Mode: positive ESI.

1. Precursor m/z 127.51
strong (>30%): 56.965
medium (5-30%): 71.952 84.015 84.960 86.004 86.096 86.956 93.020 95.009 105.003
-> No annotation. It comes off at 34.4 min.

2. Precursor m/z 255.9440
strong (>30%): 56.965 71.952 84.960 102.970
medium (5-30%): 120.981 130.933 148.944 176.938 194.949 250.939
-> Reads as inorganic or metal-containing ion. (p = 0.80). It comes off at 34.3 min.

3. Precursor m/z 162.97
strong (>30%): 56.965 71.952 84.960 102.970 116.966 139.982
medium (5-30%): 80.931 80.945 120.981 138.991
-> Reads as inorganic or metal-containing ion. (p = 0.80). It comes off at 34.4 min.

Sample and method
MS platform: Q Exactive
Run type: standard
Method: MS/MS fragmentation, positive mode
Material: metabolite standard mixture 3 (sugars, organic acids, phosphates, nucleotides)
Dataset: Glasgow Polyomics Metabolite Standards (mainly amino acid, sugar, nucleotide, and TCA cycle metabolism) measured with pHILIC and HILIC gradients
